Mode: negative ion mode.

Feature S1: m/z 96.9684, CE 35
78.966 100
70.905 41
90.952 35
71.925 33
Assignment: Reads as inorganic or metal-containing ion. Estimated probability 0.65. Retention 618 s.

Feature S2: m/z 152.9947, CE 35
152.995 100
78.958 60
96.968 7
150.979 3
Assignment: Reads as inorganic or metal-containing ion. Estimated probability 0.80. Retention 601 s.

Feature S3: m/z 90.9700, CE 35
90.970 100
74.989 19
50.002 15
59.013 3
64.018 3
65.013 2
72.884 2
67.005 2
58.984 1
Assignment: No formula scored well. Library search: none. Retention 585 s.

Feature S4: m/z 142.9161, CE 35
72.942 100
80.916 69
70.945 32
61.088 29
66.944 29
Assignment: Reads as inorganic or metal-containing ion. Estimated probability 0.65. Retention 597 s.

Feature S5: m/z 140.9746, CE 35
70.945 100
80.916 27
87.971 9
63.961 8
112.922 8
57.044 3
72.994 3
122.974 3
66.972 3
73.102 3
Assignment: Reads as inorganic or metal-containing ion. Estimated probability 0.80. Retention 623 s.

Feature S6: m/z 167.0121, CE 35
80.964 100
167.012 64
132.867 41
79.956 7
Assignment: Reads as inorganic or metal-containing ion. Estimated probability 0.80. Retention 613 s.

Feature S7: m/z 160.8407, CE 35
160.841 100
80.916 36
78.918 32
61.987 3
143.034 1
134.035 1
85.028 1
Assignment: Reads as inorganic or metal-containing ion. This scan alone may not settle the call. Estimated probability 0.78. Retention 592 s.

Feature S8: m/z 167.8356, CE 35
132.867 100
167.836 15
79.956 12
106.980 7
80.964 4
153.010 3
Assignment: Reads as inorganic or metal-containing ion. Estimated probability 0.80. Retention 605 s.

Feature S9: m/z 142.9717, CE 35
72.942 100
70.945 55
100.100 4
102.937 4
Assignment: Reads as inorganic or metal-containing ion. Estimated probability 0.80. Retention 622 s.

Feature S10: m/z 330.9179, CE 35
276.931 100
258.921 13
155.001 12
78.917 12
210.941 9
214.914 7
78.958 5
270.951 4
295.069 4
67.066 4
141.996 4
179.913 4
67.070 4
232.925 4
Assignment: Reads as inorganic or metal-containing ion. Estimated probability 0.80. Retention 606 s.

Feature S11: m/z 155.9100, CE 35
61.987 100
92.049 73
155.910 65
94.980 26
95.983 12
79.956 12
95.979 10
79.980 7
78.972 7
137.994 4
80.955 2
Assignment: Reads as inorganic or metal-containing ion. Estimated probability 0.80. The spectrum may be mixed. Retention 612 s.

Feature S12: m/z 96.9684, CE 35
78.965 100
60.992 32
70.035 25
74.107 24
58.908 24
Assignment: Reads as inorganic or metal-containing ion. This scan alone may not settle the call. Estimated probability 0.78. Retention 594 s.

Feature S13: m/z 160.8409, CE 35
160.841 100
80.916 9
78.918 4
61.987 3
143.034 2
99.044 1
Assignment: Reads as inorganic or metal-containing ion. Estimated probability 0.80. Retention 616 s.

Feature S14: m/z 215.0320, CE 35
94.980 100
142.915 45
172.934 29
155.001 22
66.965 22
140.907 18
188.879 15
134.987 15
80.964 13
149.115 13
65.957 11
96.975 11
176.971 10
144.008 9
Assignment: Reads as inorganic or metal-containing ion. Estimated probability 0.80. The spectrum may be mixed. Retention 611 s.

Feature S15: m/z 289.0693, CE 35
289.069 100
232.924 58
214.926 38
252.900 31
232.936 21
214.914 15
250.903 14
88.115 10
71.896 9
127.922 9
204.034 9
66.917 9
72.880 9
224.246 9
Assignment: Reads as inorganic or metal-containing ion. This scan alone may not settle the call. Estimated probability 0.78. Retention 621 s.

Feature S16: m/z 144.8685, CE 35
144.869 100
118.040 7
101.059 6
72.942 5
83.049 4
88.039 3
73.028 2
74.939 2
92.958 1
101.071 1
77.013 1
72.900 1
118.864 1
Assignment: No formula scored well. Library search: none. Retention 609 s.

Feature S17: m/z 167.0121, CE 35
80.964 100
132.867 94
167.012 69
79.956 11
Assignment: Reads as inorganic or metal-containing ion. Estimated probability 0.80. Retention 601 s.

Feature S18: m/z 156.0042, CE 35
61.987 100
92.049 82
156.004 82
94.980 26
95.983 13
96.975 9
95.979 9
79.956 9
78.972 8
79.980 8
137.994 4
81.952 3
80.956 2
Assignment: Reads as inorganic or metal-containing ion. Estimated probability 0.80. The spectrum may be mixed. Retention 600 s.

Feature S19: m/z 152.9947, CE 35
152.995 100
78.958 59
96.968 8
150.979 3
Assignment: Reads as inorganic or metal-containing ion. Estimated probability 0.80. Retention 612 s.

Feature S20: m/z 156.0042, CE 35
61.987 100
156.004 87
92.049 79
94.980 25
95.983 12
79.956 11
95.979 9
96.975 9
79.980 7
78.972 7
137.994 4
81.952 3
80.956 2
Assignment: Reads as inorganic or metal-containing ion. Estimated probability 0.80. The spectrum may be mixed. Retention 613 s.

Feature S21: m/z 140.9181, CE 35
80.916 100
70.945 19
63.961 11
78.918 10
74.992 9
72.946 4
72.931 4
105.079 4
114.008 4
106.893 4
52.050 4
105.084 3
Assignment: Reads as inorganic or metal-containing ion. Estimated probability 0.80. Retention 598 s.

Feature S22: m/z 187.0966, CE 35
125.096 100 C8H13O- loss of CH2O3
187.097 59 precursor
61.987 15
128.891 11
97.065 9 C6H9O- loss of C3H6O3
123.080 4
78.918 4
80.916 3
102.055 3
57.033 3
143.107 3
126.099 2
128.899 2
160.051 2
Assignment: Best ion formula, uncertain: C9H15O4-. This scan alone may not settle the call. Estimated probability 0.86. Retention 586 s.

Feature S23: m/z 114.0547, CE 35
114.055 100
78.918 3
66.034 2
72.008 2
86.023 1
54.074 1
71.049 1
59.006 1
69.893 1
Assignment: Losses from the precursor: C2H4 to 86.023, C3H6 to 72.008, HNCO to 71.049. Low-mass fragments fit 86.023 C3H4NO2-, 72.008 C2H2NO2-, 66.034 C4H4N-. No formula scored well. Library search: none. Retention 586 s.

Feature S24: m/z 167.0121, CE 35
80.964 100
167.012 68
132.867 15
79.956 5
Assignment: Reads as inorganic or metal-containing ion. Estimated probability 0.80. Retention 624 s.

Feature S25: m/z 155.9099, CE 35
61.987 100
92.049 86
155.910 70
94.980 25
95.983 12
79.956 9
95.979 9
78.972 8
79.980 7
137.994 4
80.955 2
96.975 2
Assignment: Reads as inorganic or metal-containing ion. Estimated probability 0.80. The spectrum may be mixed. Retention 600 s.

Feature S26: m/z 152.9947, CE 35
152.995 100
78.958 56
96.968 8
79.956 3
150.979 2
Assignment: Reads as inorganic or metal-containing ion. Estimated probability 0.80. Retention 624 s.

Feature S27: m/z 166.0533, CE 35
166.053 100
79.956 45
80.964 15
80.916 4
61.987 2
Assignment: Reads as inorganic or metal-containing ion. Estimated probability 0.80. Retention 589 s.

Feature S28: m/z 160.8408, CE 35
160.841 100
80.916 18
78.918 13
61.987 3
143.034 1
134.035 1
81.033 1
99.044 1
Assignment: Reads as inorganic or metal-containing ion. This scan alone may not settle the call. Estimated probability 0.78. Retention 604 s.

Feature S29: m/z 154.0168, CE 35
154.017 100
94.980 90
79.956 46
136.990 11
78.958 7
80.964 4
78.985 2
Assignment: Reads as inorganic or metal-containing ion. Estimated probability 0.80. Retention 620 s.

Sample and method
Mass spectrometer: Q Exactive
Method: HILIC negative mode DDA
Material: marine particulate matter on filter
Dose: 90 nM
Setting: Puget Sound seawater, 8 m depth, summer
Time: 96 hours
Latitude and longitude as deposited: 48.15 N, 123.01 W
Treatment: 13C7,15N-labelled homarine
Title: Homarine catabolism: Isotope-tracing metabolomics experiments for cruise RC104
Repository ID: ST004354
